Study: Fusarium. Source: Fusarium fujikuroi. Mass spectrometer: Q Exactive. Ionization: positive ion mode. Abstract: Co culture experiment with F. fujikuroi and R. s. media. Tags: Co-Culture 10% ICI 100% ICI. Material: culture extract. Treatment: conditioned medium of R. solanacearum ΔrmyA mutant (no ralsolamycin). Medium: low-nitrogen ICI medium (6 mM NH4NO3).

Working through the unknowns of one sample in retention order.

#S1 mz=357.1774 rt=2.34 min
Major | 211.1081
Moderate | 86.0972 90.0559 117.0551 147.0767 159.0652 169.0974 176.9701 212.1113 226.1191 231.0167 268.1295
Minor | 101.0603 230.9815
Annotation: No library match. Candidate ion formulas, none certain: C15H25N4O6+ 0.53; C13H30N2O7P+ 0.13. Top candidate: [M+H]+ of C15H24N4O6. Assuming C15H25N4O6+: fragment formulas: 268.1295 C12H18N3O4+, 226.1191 C10H16N3O3+, 211.1081 C10H15N2O3+, 169.0974 C8H13N2O2+, 159.0652 C7H11O4+, 147.0767 C5H11N2O3+, 117.0551 C5H9O3+, 101.0603 C5H9O2+, 90.0559 C3H8NO2+, 86.0972 C5H12N+.

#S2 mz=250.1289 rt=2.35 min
Major | 73.0658 [C4H9O+] 79.0222 101.0605 [C5H9O2+] 108.0562 117.0551 [C5H9O3+] 121.0288 [C7H5O2+] 143.0343 150.9513 215.0919 [C10H15O5+ (loss of H2O + NH3)] 217.0709
Moderate | 57.0346 [C3H5O+] 87.0448 [C4H7O2+] 101.0240 [C4H5O3+] 105.0379 113.0600 [C6H9O2+] 115.0394 [C5H7O3+] 119.0530 151.0392 [C8H7O3+ (loss of C2H13NO3)] 168.9618 185.0812 [C9H13O4+ (loss of CH7NO2)] 206.0812 221.1397
Annotation: Ion formula probably C10H20NO6+. A better scan would help confirm this.

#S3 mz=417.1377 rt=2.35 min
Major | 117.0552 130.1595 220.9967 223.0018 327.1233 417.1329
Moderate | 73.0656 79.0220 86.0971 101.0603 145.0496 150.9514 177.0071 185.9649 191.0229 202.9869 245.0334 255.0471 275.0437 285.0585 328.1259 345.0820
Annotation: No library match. No formula scored well. Low-mass fragments fit 130.1595 C8H20N+, 117.0552 C5H9O3+, 101.0603 C5H9O2+, 86.0971 C5H12N+, 73.0656 C4H9O+.

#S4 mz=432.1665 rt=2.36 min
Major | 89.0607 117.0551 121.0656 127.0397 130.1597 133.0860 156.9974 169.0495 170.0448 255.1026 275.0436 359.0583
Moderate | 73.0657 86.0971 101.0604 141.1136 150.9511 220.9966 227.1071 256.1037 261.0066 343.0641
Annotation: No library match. Candidate ion formulas, none certain: C22H26NO8+ 0.19. Low-mass fragments fit 141.1136 C6H13N4+, 130.1597 C8H20N+, 127.0397 C6H7O3+, 121.0656 C8H9O+, 117.0551 C5H9O3+, 101.0604 C5H9O2+, 89.0607 C4H9O2+, 86.0971 C5H12N+, 73.0657 C4H9O+. Often a marker: 89.0607 (polyethylene glycol unit), 86.0971 (leucine or isoleucine immonium); isomers are possible.

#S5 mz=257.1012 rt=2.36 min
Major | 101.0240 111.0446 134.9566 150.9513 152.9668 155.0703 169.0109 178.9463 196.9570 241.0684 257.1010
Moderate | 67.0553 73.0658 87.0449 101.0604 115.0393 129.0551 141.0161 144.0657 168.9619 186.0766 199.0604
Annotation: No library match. No formula scored well. Losses from the precursor: C6H10O4 to 111.0446. Low-mass fragments fit 129.0551 C6H9O3+, 115.0393 C5H7O3+, 111.0446 C6H7O2+, 101.0604 C5H9O2+, 101.0240 C4H5O3+, 87.0449 C4H7O2+.

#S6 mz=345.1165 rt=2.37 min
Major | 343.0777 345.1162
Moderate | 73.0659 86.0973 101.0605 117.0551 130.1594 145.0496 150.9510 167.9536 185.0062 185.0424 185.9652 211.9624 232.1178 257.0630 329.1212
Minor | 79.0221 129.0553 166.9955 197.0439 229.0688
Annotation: Reads as calcium adduct ion (CaC13H25N2O4S+).

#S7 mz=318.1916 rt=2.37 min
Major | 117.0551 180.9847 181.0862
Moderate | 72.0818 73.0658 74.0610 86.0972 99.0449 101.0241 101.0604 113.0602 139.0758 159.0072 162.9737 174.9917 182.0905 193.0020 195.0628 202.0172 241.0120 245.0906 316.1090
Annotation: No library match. No formula scored well. Low-mass fragments fit 117.0551 C5H9O3+, 113.0602 C6H9O2+, 101.0604 C5H9O2+, 101.0241 C4H5O3+, 99.0449 C5H7O2+, 86.0972 C5H12N+, 74.0610 C3H8NO+, 73.0658 C4H9O+.

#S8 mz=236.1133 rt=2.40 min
Major | 73.0658 [C4H9O+] 101.0241 [C4H5O3+] 101.0605 [C5H9O2+] 201.0761 [C9H13O5+ (loss of H2O + NH3)]
Moderate | 55.0554 [C4H7+] 79.0221 87.0449 [C4H7O2+] 113.0602 [C6H9O2+] 115.0758 [C6H11O2+] 117.0552 [C5H9O3+] 118.0326 120.0811 129.0188 [C5H5O4+] 129.0551 [C6H9O3+] 155.0704 [C8H11O3+ (loss of CH7NO3)] 176.9698 177.0574 183.0656 [C9H11O4+ (loss of 2 H2O + NH3)] 201.1118 202.0796 220.0607
Minor | 147.0293 [C5H7O5+ (loss of C4H11NO)]
Annotation: Ion C9H18NO6+, likely [M+NH4]+ of C9H14O6; structure open.

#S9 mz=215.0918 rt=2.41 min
Major | 73.0658 [C4H9O+] 87.0449 [C4H7O2+] 101.0241 [C4H5O3+] 101.0604 [C5H9O2+] 115.0394 [C5H7O3+] 117.0550 [C5H9O3+ (loss of C5H6O2)]
Moderate | 57.0346 [C3H5O+] 71.0502 [C4H7O+] 81.0708 [C6H9+] 98.0608 99.0448 [C5H7O2+] 102.0637 103.0397 [C4H7O3+] 115.0757 [C6H11O2+] 143.0343 [C6H7O4+ (loss of C4H8O)] 144.0659 145.0498 [C6H9O4+ (loss of C4H6O)] 155.0705 [C8H11O3+ (loss of C2H4O2)] 157.0111 173.0123 213.0736 215.0925 [C10H15O5+ precursor]
Annotation: Ion formula probably C10H15O5+. This ion alone may not settle the call.

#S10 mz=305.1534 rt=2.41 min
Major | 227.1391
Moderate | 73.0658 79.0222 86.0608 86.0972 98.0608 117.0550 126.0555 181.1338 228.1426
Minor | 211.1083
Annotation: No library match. Candidate ion formulas, none certain: C13H25N2O4S+ 0.12. Low-mass fragments fit 126.0555 C6H8NO2+, 117.0550 C5H9O3+, 98.0608 C5H8NO+, 86.0972 C5H12N+, 86.0608 C4H8NO+.

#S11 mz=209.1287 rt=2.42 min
Major | 209.1288 [C11H17N2O2+ precursor]
Moderate | 70.0662 [C4H8N+] 79.0222 86.0973 [C5H12N+] 107.0498 [C7H7O+] 113.0351 [C4H5N2O2+ (loss of C7H12)] 113.0714 [C5H9N2O+ (loss of C6H8O)] 127.0394 141.1025 [C7H13N2O+ (loss of C4H4O)] 152.0583 [C7H8N2O2+•] 153.1388 [C9H17N2+ (loss of C2O2)] 162.0551 169.0975 [C8H13N2O2+ (loss of C3H4)] 181.1338 [C10H17N2O+ (loss of CO)]
Minor | 69.0710 [C5H9+] 120.0811 [C8H10N+ (loss of C3H7NO2)] 149.0124 153.0184 154.1425 169.0501 182.1381 207.1024
Annotation: Ion formula probably C11H17N2O2+. This ion alone may not settle the call.

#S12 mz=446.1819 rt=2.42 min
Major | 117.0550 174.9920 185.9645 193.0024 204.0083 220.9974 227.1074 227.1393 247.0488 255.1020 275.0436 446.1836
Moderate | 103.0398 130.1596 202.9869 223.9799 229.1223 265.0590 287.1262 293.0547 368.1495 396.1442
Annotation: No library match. No formula scored well. Low-mass fragments fit 130.1596 C8H20N+, 117.0550 C5H9O3+, 103.0398 C4H7O3+.

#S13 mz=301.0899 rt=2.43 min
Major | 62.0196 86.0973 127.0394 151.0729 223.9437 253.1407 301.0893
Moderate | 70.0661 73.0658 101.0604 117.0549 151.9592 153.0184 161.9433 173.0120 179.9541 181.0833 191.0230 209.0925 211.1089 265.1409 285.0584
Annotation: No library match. No formula scored well. Low-mass fragments fit 127.0394 C6H7O3+, 117.0549 C5H9O3+, 101.0604 C5H9O2+, 86.0973 C5H12N+. Often a marker: 86.0973 (leucine or isoleucine immonium); isomers are possible.

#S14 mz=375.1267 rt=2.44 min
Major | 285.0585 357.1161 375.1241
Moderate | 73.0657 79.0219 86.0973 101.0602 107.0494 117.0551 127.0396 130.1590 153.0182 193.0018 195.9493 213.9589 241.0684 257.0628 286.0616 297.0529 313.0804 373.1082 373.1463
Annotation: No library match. No formula scored well. Low-mass fragments fit 130.1590 C8H20N+, 127.0396 C6H7O3+, 117.0551 C5H9O3+, 107.0494 C7H7O+, 101.0602 C5H9O2+, 86.0973 C5H12N+, 73.0657 C4H9O+.

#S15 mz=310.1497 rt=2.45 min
Major | 129.0551 [C6H9O3+] 155.0703 [C8H11O3+] 183.0655 [C9H11O4+]
Moderate | 73.0658 [C4H9O+] 101.0239 [C4H5O3+] 101.0604 [C5H9O2+] 103.0396 [C4H7O3+] 111.0445 [C6H7O2+] 117.0550 [C5H9O3+] 130.0584 145.0498 [C6H9O4+] 156.0739 171.0654 175.0603 [C7H11O5+] 184.0692 201.0761 [C9H13O5+] 257.1020 [C12H17O6+ (loss of 2 H2O + NH3)] 273.0969 275.1124 [C12H19O7+ (loss of H2O + NH3)] 293.0633
Minor | 203.0551 213.0759 [C10H13O5+ (loss of C2H11NO3)]
Annotation: Ion C12H24NO8+, likely [M+NH4]+ of C12H20O8; structure open. A better scan would help confirm this.

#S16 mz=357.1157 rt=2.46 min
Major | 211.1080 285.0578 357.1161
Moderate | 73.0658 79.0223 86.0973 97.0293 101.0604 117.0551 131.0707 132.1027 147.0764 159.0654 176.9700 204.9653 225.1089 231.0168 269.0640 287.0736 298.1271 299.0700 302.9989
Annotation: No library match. No formula scored well. Low-mass fragments fit 147.0764 C5H11N2O3+, 132.1027 C6H14NO2+, 131.0707 C6H11O3+, 117.0551 C5H9O3+, 101.0604 C5H9O2+, 97.0293 C5H5O2+, 86.0973 C5H12N+, 73.0658 C4H9O+. Often a marker: 86.0973 (leucine or isoleucine immonium); isomers are possible.

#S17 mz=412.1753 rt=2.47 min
Major | 79.0222 117.0551 [C5H9O3+] 200.9887 213.0240 233.0331 [C11H7NO5+•] 255.1013 352.1546 [C21H22NO4+ (loss of C2H4O2)] 380.1496 [C22H22NO5+ (loss of CH4O)]
Moderate | 101.0605 [C5H9O2+] 115.0758 [C6H11O2+] 145.0497 [C6H9O4+] 159.0656 [C7H11O4+] 170.0449 [C7H8NO4+] 196.9930 209.0969 [C15H13O+] 227.0036 239.0012 275.0443 [C13H9NO6+•] 334.1432 [C18H22O6+•] 353.1598 381.1521 412.1769 [C23H26NO6+ precursor]
Annotation: Ion C23H26NO6+, likely [M+H]+ of C23H25NO6; structure open.

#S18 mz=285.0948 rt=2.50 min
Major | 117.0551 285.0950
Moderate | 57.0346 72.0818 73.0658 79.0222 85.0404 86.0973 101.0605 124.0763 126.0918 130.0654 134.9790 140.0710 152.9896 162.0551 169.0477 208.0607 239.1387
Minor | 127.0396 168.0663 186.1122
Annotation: Ion formula probably C11H18NaO7+. This ion alone may not settle the call.

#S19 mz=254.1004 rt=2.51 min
Major | 73.0658 [C4H9O+] 110.0606 [C6H8NO+] 143.0706 [C7H11O3+] 151.0730 [C7H12NaO2+] 195.0004 201.0760 [C9H13O5+ (loss of CH4NNa)] 254.0996 [C10H17NNaO5+ precursor]
Moderate | 85.0293 [C4H5O2+] 98.9761 101.0605 [C5H9O2+] 103.0397 [C4H7O3+] 116.9863 117.0550 [C5H9O3+] 144.0740 151.0392 [C8H7O3+] 176.9894 179.0343 183.0266 [C6H8NaO5+ (loss of C4H9N)] 194.9616 195.9598 206.0813 213.0738 [C8H14NaO5+ (loss of C2H3N)]
Annotation: Ion formula probably C10H17NNaO5+. This ion alone may not settle the call.

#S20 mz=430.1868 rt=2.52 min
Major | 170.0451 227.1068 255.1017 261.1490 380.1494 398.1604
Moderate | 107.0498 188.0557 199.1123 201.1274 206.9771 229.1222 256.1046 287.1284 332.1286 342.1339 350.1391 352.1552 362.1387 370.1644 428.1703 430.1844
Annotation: Reads as metal adduct ion.

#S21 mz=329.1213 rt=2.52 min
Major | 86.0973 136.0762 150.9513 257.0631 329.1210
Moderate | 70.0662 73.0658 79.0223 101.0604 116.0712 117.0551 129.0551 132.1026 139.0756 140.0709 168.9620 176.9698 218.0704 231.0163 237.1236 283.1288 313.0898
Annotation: Reads as metal adduct ion.

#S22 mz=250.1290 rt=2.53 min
Major | 73.0658 [C4H9O+] 101.0605 [C5H9O2+] 115.0395 [C5H7O3+] 117.0550 [C5H9O3+] 121.0291 [C7H5O2+] 143.0343 143.0707 [C7H11O3+] 206.0817 215.0919 [C10H15O5+ (loss of H2O + NH3)]
Moderate | 79.0222 87.0449 [C4H7O2+] 91.0550 [C7H7+] 108.0563 129.0550 [C6H9O3+] 131.0709 [C6H11O3+] 150.9511 151.0393 [C8H7O3+ (loss of C2H13NO3)] 161.0444 [C6H9O5+ (loss of C4H11NO)] 168.9618 203.0827 203.1184 216.0952
Annotation: Ion formula probably C10H20NO6+.
